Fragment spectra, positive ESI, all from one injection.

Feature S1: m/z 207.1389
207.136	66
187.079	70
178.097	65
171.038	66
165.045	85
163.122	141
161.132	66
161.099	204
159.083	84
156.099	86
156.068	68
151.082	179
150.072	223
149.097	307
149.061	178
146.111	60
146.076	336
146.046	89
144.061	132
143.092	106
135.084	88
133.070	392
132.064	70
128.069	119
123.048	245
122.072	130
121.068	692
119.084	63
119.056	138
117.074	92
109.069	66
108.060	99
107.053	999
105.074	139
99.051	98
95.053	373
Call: Tentative composition C13H19O2+. The call may need more than this one scan. Some main peaks are unassigned, so the spectrum may be mixed. RT 4.1 min.

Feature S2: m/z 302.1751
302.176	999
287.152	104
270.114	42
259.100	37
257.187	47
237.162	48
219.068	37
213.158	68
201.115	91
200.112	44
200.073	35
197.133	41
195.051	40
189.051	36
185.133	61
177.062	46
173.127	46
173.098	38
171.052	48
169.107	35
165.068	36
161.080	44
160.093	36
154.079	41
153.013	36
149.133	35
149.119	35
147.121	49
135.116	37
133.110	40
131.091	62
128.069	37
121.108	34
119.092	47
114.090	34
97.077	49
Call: Tentative composition C18H24NO3+. RT 4.5 min.

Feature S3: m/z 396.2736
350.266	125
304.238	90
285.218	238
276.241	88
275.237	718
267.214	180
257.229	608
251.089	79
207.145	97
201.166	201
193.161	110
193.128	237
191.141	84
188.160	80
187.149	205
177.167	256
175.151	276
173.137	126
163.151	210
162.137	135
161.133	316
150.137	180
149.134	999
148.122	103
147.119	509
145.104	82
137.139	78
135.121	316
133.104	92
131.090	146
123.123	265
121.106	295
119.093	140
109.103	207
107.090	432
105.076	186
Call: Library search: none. Formula: undetermined. Fragments with one fitting formula: 161.133 C12H17+, 149.134 C11H17+. RT 5.1 min.

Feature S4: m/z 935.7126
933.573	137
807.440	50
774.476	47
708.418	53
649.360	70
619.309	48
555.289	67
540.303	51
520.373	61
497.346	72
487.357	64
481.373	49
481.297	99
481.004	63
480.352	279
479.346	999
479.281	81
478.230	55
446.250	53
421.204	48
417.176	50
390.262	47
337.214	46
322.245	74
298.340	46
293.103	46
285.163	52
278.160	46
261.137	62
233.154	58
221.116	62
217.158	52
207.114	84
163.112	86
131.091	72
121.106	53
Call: A weak lead: Hex2Cer 38:1;O2, C50H95NO13, [M+NH4]+. RT 7.2 min.
Peak formulas, by exact mass: 163.112 C11H15O+ | 207.114 C11H15N2O2+ | 233.154 C15H21O2+ | 278.160 C12H24NO6+ | 285.163 C17H21N2O2+ | 293.103 C15H17O6+ | 337.214 C18H29N2O4+ | 478.230 C21H36NO11+ | 479.281 C30H39O5+ | 479.346 C34H43N2+ | 481.297 C30H41O5+ | 540.303 C24H46NO12+

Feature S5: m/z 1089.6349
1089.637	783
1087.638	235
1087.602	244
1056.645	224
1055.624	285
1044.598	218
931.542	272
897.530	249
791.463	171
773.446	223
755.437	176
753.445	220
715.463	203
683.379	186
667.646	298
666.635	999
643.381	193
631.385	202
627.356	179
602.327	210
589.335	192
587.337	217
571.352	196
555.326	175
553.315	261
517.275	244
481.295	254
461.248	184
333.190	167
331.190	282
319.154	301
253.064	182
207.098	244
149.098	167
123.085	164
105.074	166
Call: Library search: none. Formula: undetermined. Fragments with one fitting formula: 149.098 C10H13O+. RT 7.3 min.

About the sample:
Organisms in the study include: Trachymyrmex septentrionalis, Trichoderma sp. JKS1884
MS platform: maXis
Treatment: Trichoderma sp. JKS1884
Material: fungus garden
Time: day 0
Extract: dichloromethane:methanol 2:1
Data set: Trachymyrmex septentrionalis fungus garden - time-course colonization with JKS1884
